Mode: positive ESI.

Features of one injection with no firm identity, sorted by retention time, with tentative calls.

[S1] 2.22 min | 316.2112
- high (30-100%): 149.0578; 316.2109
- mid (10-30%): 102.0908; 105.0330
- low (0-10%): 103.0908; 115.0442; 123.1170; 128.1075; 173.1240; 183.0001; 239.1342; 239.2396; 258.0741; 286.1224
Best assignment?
The ion is C16H30NO5+. A better scan would help confirm this.

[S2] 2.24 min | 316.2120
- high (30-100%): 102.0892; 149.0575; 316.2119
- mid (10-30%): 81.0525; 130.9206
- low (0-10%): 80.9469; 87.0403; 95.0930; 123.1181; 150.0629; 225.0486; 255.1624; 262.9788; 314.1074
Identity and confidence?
The ion is C16H30NO5+. A better scan would help confirm this.

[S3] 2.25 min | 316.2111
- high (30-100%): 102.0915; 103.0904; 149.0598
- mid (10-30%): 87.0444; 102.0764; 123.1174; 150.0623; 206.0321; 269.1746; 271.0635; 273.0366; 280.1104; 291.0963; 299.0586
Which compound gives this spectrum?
By mass alone: 123.1174 C9H15+, 87.0444 C4H7O2+. Formula: undetermined. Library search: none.

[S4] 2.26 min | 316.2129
- high (30-100%): 102.0911 [C5H12NO+]; 149.0613; 316.2121 [precursor]
- mid (10-30%): 128.1076 [C7H14NO+ loss of C9H16O4]
- low (0-10%): 81.0705 [C6H9+]; 115.0374; 123.0806 [C8H11O+ loss of C8H19NO4]; 123.1177 [C9H15+ loss of C7H15NO5]; 149.1476; 150.0623; 165.0862; 230.9897; 255.0176; 271.1689
What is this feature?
C16H30NO5+; most likely C16H29NO5 as [M+H]+. No structure assigned. A better scan would help confirm this. Confidence 0.77.
Candidates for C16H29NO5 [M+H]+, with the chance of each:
COC(=O)CCC(=O)OCCN1C(C)(C)CC(O)CC1(C)C (0.09)
CC1(C)CC(OC(=O)CCCC(=O)O)CC(C)(C)N1CCO (in silico) (0.03)
other (0.88)

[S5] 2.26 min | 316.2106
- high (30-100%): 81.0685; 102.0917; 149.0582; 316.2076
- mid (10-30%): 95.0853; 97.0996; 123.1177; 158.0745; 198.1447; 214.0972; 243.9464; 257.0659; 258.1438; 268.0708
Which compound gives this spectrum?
By mass alone: 123.1177 C9H15+, 102.0917 C5H12NO+, 95.0853 C7H11+. Formula: undetermined. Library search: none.

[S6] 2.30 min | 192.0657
- high (30-100%): 146.0591 [C9H8NO+ loss of CH2O2]
- mid (10-30%): 174.0549 [C10H8NO2+ loss of H2O]; 192.0643 [precursor]
- low (0-10%): 128.0355; 131.0851; 132.0447; 132.9931; 147.0572; 149.0866; 170.9424; 175.0589; 186.9545
What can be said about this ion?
[M+H]+ of C10H9NO3; best candidate, uncertain: (2-oxo-2,3-dihydro-1H-indol-3-yl)acetic acid, O=C(O)CC1C(O)=Nc2ccccc21. A better scan would help confirm this. Confidence 0.57.
Candidates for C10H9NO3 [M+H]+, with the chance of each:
(2-oxo-2,3-dihydro-1H-indol-3-yl)acetic acid, O=C(O)CC1C(O)=Nc2ccccc21 (0.57)
5-hydroxyindole-3-acetic acid, O=C(O)Cc1c[nH]c2ccc(O)cc12 (0.04)
other (0.39)

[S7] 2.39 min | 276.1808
- high (30-100%): 104.0704 [C4H10NO2+ loss of C9H16O3]; 276.1810 [precursor]
- low (0-10%): 105.0735; 107.0524; 111.1174 [C8H15+ loss of C5H11NO5]; 139.1115 [C9H15O+ loss of C4H11NO4]; 154.1218 [C9H16NO+ loss of C4H10O4]; 162.9815; 172.1324 [C9H18NO2+ loss of C4H8O3]; 185.1327; 229.9808; 246.1535; 258.1636; 261.1728
What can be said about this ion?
Ion formula probably C13H26NO5+. A better scan would help confirm this. Confidence 0.77.

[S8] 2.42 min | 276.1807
- high (30-100%): 104.0702 [C4H10NO2+ loss of C9H16O3]; 276.1799 [precursor]
- low (0-10%): 105.0712; 132.0637; 154.1220 [C9H16NO+ loss of C4H10O4]; 258.1666
Best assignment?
Ion formula probably C13H26NO5+. A better scan would help confirm this. Confidence 0.77.
